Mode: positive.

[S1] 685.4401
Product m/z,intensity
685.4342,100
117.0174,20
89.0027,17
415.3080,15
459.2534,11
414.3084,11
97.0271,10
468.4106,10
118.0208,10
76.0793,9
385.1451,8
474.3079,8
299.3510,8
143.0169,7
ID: Best ion formula, uncertain: C42H63NaO4P+. This ion alone may not settle the call. RT 11.4 min.

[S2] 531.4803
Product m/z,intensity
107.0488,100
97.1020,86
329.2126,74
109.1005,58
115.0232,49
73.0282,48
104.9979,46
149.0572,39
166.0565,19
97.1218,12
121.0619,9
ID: Small ions: 109.1005 C8H13+, 97.1020 C7H13+, 73.0282 C3H5O2+. Formula: undetermined. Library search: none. RT 11.8 min.

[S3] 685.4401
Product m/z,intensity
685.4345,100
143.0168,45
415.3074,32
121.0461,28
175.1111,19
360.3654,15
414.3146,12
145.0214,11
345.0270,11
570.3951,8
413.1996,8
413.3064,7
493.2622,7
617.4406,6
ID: Best ion formula, uncertain: C42H63NaO4P+. This ion alone may not settle the call. RT 12.0 min.

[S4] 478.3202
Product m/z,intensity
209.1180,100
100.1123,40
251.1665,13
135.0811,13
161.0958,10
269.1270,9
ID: Ion formula C27H44NO6+; adduct and structure open. This scan alone may not settle the call. Estimated probability 0.97. RT 12.1 min.
Peak assignments: 251.1665 C18H21N+•; 209.1180 C12H17O3+; 161.0958 C11H13O+; 135.0811 C9H11O+

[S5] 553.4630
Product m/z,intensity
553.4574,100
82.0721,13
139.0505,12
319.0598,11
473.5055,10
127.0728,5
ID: Ion formula C35H62NaO3+; adduct and structure open. This ion alone may not settle the call. RT 12.7 min.

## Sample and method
Mass spectrometer: 6560 Q-TOF LC/MS
Study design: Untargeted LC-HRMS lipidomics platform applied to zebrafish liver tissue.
Sample: run type: pooled QC
Project: Lipidomics of zebrafish liver tissues
